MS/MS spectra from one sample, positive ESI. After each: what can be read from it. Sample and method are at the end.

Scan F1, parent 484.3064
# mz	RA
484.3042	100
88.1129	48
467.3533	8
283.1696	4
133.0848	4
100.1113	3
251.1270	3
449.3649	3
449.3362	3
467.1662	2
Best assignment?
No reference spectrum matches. Candidate ion formulas, none certain: C29H42NO5+ 0.16. Small ions: 100.1113 C6H14N+, 88.1129 C5H14N+. Retention 54 s.

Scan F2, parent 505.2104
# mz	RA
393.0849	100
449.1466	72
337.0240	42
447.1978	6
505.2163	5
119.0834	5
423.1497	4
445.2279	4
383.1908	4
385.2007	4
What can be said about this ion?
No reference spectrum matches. Candidate ion formulas, none certain: C32H29N2O4+ 0.09. Mass differences fit C4H8 to 449.1466. Retention 54 s.

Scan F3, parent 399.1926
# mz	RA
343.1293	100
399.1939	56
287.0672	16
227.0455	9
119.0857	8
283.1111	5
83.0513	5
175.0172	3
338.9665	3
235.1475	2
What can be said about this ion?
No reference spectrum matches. Candidate ion formulas, none certain: C20H32O6P+ 0.35. Mass differences fit C4H8 to 343.1293. Small ions: 119.0857 C9H11+. Retention 56 s.

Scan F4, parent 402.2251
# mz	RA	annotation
133.0652	100	C9H9O+
251.1273	67	C14H19O4+
385.2001	19	C23H29O5+ loss of NH3
171.1156	4
235.1311	3
105.0712	2
367.1871	2
321.1883	2
156.0931	1
339.1932	1
Best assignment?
Best ion formula, uncertain: C23H32NO5+. (p = 0.67). Retention 56 s.

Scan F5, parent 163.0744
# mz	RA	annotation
105.0343	100	C7H5O+ loss of C3H6O
163.0765	78	C10H11O2+ (precursor)
77.0402	52
51.0254	11
50.0180	4
145.0714	3
91.0541	2
53.0421	2
77.0628	1
51.0479	1
What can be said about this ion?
Best ion formula, uncertain: C10H11O2+. The call may need more than this one scan. (p = 0.63). Retention 58 s.
Ranked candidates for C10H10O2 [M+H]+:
  Allyl benzoate, C=CCOC(=O)c1ccccc1, p=17%
  Benzoylacetone, CC(=O)CC(=O)c1ccccc1, p=4%
  none of these, p=79%

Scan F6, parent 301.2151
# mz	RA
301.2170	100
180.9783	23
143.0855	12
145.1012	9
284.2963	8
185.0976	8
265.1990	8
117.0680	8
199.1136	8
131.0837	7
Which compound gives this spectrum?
The ion is C20H29O2+. Retention 58 s.

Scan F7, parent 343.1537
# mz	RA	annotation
163.0751	100	C10H11O2+
105.0341	31	C7H5O+
77.0395	3
308.2704	2
227.0438	2
325.2238	2
240.2346	2
252.0737	2
234.0603	2
325.2076	1
Best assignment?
Tentatively Di(propylene glycol) dibenzoate, CC(COCC(C)OC(=O)c1ccccc1)OC(=O)c1ccccc1 (C20H22O5, [M+H]+). (p = 0.68). Retention 58 s.
Ranked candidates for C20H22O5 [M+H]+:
  Di(propylene glycol) dibenzoate, CC(COCC(C)OC(=O)c1ccccc1)OC(=O)c1ccccc1, p=68%
  2-(2-benzoyloxypropoxy)propyl benzoate, CC(COC(=O)c1ccccc1)OCC(C)OC(=O)c1ccccc1, p=9%
  3-(3-benzoyloxypropoxy)propyl benzoate, O=C(OCCCOCCCOC(=O)c1ccccc1)c1ccccc1, p=8%
  2-(1-benzoyloxypropan-2-yloxy)propyl benzoate, CC(COC(=O)c1ccccc1)OC(C)COC(=O)c1ccccc1, p=8%
  none of these, p=7%

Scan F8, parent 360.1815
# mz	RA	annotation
163.0754	100	C10H11O2+
105.0342	21	C7H5O+
343.1544	16	C20H23O5+ loss of NH3
360.1818	3	C20H26NO5+ (precursor)
77.0394	1
Identity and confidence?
Tentatively Di(propylene glycol) dibenzoate, CC(COCC(C)OC(=O)c1ccccc1)OC(=O)c1ccccc1 or a related isomer (C20H22O5, [M+NH4]+). (p = 0.58). Retention 58 s.
Ranked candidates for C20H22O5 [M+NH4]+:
  Di(propylene glycol) dibenzoate, CC(COCC(C)OC(=O)c1ccccc1)OC(=O)c1ccccc1, p=40%
  3-(3-benzoyloxypropoxy)propyl benzoate, O=C(OCCCOCCCOC(=O)c1ccccc1)c1ccccc1, p=8%
  2-(2-benzoyloxypropoxy)propyl benzoate, CC(COC(=O)c1ccccc1)OCC(C)OC(=O)c1ccccc1, p=4%
  2-(1-benzoyloxypropan-2-yloxy)propyl benzoate, CC(COC(=O)c1ccccc1)OC(C)COC(=O)c1ccccc1, p=3%
  none of these, p=45%

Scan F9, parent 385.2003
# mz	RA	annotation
133.0645	100	C9H9O+
251.1266	45	C14H19O4+
367.1945	6
235.1328	4	C14H19O3+
368.2835	4
105.0688	4
368.2713	4
368.2990	3
119.0855	3
265.1493	2
Which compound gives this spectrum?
Ion C23H29O5+, likely [M+H]+ of C23H28O5; structure open. (p = 0.84). Retention 59 s.

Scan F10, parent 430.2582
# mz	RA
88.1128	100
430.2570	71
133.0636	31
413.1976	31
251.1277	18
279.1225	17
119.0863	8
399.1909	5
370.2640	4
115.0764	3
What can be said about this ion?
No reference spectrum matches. No confident formula. Small ions: 119.0863 C9H11+, 88.1128 C5H14N+. Retention 59 s.

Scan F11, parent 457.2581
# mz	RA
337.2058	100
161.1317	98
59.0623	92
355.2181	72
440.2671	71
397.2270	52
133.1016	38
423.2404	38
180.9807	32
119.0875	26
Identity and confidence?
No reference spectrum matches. No confident formula. Small ions: 133.1016 C10H13+. Retention 60 s.

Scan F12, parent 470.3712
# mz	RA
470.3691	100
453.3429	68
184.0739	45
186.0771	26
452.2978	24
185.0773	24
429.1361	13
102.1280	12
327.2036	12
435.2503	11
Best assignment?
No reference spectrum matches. Candidate ion formulas, none certain: C27H49N3NaO2+ 0.11. Small ions: 102.1280 C6H16N+. Retention 60 s.

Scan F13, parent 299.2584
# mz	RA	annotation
281.2480	100	C18H33O2+ loss of H2O
299.2593	75	C18H35O3+ (precursor)
130.9371	38
187.0013	37
243.0634	17
263.2350	15	C18H31O+ loss of 2 H2O
253.2527	12	C17H33O+ loss of CH2O2
245.2289	12
97.1009	10	C7H13+
71.0882	10
What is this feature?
Ion C18H35O3+, likely [M+H]+ of C18H34O3; structure open. A better scan would help confirm this. (p = 0.70). Retention 61 s.
Ranked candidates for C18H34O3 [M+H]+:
  10-Oxooctadecanoic acid, CCCCCCCCC(=O)CCCCCCCCC(=O)O, p=10%
  12-Oxooctadecanoic acid, CCCCCCC(=O)CCCCCCCCCCC(=O)O, p=6%
  4-Oxooctadecanoic acid, CCCCCCCCCCCCCCC(=O)CCC(=O)O, p=3%
  none of these, p=81%

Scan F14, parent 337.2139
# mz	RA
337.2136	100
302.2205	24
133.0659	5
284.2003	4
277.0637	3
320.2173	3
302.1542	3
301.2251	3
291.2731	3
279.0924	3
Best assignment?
Best ion formula, uncertain: C18H34KO3+. Another ion of the same compound would help confirm this. Retention 61 s.

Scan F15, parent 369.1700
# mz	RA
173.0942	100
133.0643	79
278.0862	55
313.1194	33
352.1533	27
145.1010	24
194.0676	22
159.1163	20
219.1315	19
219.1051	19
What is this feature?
Best ion formula, uncertain: C22H25O5+. A better scan would help confirm this. Retention 61 s.

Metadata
Source: Rattus norvegicus
Time: 52 weeks of diet
Treatment: caloric restriction 40%
Method: reversed phase LC-QTOF
Genotype: low capacity runner
Material: plasma
Feeding state: Fed
Title: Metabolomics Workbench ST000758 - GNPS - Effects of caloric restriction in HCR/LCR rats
